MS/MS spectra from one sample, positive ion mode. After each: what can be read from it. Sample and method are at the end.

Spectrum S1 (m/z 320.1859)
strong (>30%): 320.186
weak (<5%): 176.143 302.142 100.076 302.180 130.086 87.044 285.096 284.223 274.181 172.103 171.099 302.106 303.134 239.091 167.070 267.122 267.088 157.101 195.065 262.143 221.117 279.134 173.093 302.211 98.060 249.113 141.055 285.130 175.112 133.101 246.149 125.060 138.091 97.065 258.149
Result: C18H26NO4+; most likely C18H25NO4 as [M+H]+. No structure assigned. Observed at 3.3 min.
Peak formulas, by exact mass: 320.186: C18H26NO4+ precursor | 274.181: C17H24NO2+ (CH2O2 lost) | 262.143: C15H20NO3+ (C3H6O lost) | 258.149: C16H20NO2+ (C2H6O2 lost) | 249.113: C14H17O4+ (C4H9N lost) | 246.149: C15H20NO2+ (C3H6O2 lost) | 221.117: C13H17O3+ (C5H9NO lost) | 195.065: C10H11O4+ (C8H15N lost) | 176.143: C12H18N+ (C6H8O4 lost) | 175.112: C12H15O+ (C6H11NO3 lost) | 167.070: C9H11O3+ (C9H15NO lost) | 157.101: C12H13+ (C6H13NO4 lost) | 141.055: C7H9O3+ (C11H17NO lost) | 138.091: C8H12NO+ (C10H14O3 lost) | 133.101: C10H13+ (C8H13NO4 lost) | 130.086: C6H12NO2+ (C12H14O2 lost) | 125.060: C7H9O2+ (C11H17NO2 lost) | 100.076: C5H10NO+ | 98.060: C5H8NO+ | 97.065: C6H9O+ | 87.044: C4H7O2+

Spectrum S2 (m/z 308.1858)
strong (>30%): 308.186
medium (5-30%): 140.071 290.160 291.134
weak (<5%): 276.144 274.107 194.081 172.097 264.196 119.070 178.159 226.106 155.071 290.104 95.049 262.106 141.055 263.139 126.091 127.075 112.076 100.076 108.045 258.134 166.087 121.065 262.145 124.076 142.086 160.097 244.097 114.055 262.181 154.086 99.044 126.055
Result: Tentative composition C17H26NO4+. Observed at 3.4 min.
Peak formulas, by exact mass: 308.186: C17H26NO4+ precursor | 264.196: C16H26NO2+ (CO2 lost) | 262.181: C16H24NO2+ (CH2O2 lost) | 262.145: C15H20NO3+ (C2H6O lost) | 194.081: C10H12NO3+ (C7H14O lost) | 178.159: C12H20N+ (C5H6O4 lost) | 172.097: C8H14NO3+ (C9H12O lost) | 166.087: C9H12NO2+ (C8H14O2 lost) | 160.097: C7H14NO3+ (C10H12O lost) | 155.071: C8H11O3+ (C9H15NO lost) | 154.086: C8H12NO2+ (C9H14O2 lost) | 142.086: C7H12NO2+ (C10H14O2 lost) | 141.055: C7H9O3+ (C10H17NO lost) | 140.071: C7H10NO2+ (C10H16O2 lost) | 127.075: C7H11O2+ (C10H15NO2 lost) | 126.091: C7H12NO+ (C10H14O3 lost) | 126.055: C6H8NO2+ (C11H18O2 lost) | 124.076: C7H10NO+ (C10H16O3 lost) | 121.065: C8H9O+ (C9H17NO3 lost) | 119.070: C5H11O3+ (C12H15NO lost) | 114.055: C5H8NO2+ (C12H18O2 lost) | 112.076: C6H10NO+ (C11H16O3 lost) | 108.045: C6H6NO+ | 100.076: C5H10NO+ | 99.044: C5H7O2+ | 95.049: C6H7O+

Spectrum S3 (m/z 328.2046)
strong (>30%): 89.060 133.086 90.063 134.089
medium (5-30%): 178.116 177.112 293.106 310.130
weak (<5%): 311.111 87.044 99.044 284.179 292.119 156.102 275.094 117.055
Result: Likely heptaethylene glycol, OCCOCCOCCOCCOCCOCCOCCO (C14H30O8, [M+H]+). Class: Organooxygen compounds. The selected precursor is its M+1 isotope peak. Observed at 3.3 min.

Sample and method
Source given for the study: environmental samples
Acquired on: Q Exactive
Preparation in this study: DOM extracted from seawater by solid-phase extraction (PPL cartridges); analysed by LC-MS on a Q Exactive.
Run details: material: coral reef seawater dissolved organic matter; setting: coral reef; method: Q Exactive LC-MS; extract: solid-phase extraction (PPL)
Study: DOM - Curacao Coral Reef
Keywords: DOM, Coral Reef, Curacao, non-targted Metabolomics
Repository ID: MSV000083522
